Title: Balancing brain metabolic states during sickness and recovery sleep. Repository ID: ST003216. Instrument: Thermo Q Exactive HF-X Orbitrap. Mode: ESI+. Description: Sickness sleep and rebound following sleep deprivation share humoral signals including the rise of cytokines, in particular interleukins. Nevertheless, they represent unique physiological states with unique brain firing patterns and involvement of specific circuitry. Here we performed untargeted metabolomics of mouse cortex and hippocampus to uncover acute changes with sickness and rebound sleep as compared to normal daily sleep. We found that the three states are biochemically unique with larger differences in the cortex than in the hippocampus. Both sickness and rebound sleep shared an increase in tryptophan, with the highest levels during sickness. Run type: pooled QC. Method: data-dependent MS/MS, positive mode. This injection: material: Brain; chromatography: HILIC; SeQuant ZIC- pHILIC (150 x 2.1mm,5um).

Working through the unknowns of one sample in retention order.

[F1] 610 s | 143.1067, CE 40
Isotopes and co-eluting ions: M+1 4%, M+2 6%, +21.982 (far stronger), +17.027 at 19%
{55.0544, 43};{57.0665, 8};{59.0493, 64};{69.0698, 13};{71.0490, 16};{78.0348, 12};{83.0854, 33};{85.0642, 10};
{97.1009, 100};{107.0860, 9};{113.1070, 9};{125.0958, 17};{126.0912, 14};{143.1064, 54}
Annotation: Ion C8H15O2+, likely [M+H]+ of C8H14O2; structure open. Estimated probability 0.72.
Fragment ions: 55.0544 C4H7+ (loss of C4H8O2); 59.0493 C3H7O+ (loss of C5H8O); 69.0698 C5H9+ (loss of C3H6O2); 71.0490 C4H7O+ (loss of C4H8O); 83.0854 C6H11+ (loss of C2H4O2); 85.0642 C5H9O+ (loss of C3H6O); 97.1009 C7H13+ (loss of CH2O2); 107.0860 C8H11+ (loss of 2 H2O); 125.0958 C8H13O+ (loss of H2O); 143.1064 precursor

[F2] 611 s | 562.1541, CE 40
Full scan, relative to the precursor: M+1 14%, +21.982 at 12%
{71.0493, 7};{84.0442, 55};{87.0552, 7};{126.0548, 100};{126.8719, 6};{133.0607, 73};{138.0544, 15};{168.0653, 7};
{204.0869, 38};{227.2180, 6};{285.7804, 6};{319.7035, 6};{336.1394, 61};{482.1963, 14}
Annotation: Mass differences fit SO3 to 482.1963. By mass alone: 168.0653 C8H10NO3+, 138.0544 C7H8NO2+, 126.0548 C6H8NO2+, 87.0552 C3H7N2O+, 84.0442 C4H6NO+, 71.0493 C4H7O+. Possible markers: 84.0442 (glutamate or glutamine fragment).

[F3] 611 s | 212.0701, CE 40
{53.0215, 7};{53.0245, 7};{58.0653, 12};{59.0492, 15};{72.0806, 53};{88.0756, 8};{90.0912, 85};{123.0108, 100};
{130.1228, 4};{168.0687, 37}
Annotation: By mass alone: 90.0912 C4H12NO+, 88.0756 C4H10NO+, 72.0806 C4H10N+, 59.0492 C3H7O+, 58.0653 C3H8N+. The spectrum may be mixed.

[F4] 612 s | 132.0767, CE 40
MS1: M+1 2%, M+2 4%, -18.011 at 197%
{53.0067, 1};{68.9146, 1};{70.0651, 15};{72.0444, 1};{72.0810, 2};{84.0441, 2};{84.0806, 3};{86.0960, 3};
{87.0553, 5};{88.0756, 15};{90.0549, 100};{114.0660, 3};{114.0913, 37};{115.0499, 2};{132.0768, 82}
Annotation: [M+H]+ of C4H9N3O2, probably Creatine, CN(CC(=O)O)C(=N)N. Class: Carboxylic acids and derivatives. Estimated probability 0.79.
Fragment ions: 87.0553 C3H7N2O+ (loss of CH3NO); 90.0549 C3H8NO2+ (loss of CH2N2); 132.0768 precursor
Chance of each structure for C4H9N3O2 [M+H]+: Creatine, CN(CC(=O)O)C(=N)N 0.79; other 0.21

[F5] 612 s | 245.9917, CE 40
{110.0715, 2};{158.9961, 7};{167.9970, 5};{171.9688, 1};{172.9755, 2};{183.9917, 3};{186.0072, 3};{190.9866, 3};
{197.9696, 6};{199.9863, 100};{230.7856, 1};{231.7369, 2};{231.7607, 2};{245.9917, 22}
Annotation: Reads as inorganic or metal-containing ion. Estimated probability 0.65.

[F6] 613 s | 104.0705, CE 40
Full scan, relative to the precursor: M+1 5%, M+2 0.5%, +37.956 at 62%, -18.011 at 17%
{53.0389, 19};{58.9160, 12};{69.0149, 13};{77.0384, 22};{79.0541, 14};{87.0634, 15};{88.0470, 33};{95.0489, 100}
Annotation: Tentative composition C4H10NO2+. Much of the strong signal is not assigned to this ion.

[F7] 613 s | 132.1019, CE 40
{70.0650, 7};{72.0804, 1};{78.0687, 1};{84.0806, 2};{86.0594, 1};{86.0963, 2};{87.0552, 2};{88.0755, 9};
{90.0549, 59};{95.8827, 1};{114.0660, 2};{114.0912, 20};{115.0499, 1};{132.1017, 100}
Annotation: [M+H]+ of C6H13NO2; probably 4-(2-Hydroxyethyl)morpholine, OCCN1CCOCC1 or a near isomer. A better scan would help confirm this. Estimated probability 0.72. The spectrum may be mixed.
Fragment ions: 70.0650 C4H8N+ (loss of C2H6O2); 88.0755 C4H10NO+ (loss of C2H4O); 90.0549 C3H8NO2+ (loss of C3H6); 114.0912 C6H12NO+ (loss of H2O); 132.1017 precursor
Chance of each structure for C6H13NO2 [M+H]+: 4-(2-Hydroxyethyl)morpholine, OCCN1CCOCC1 0.72; other 0.28

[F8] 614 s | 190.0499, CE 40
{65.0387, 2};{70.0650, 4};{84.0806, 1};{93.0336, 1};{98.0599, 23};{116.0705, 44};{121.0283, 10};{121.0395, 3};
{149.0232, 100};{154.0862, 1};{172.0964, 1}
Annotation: Tentative composition C10H8NO3+. Estimated probability 0.86. The spectrum may be mixed.
Fragment ions: 121.0283 C7H5O2+ (loss of C3H3NO); 149.0232 C8H5O3+ (loss of C2H3N)
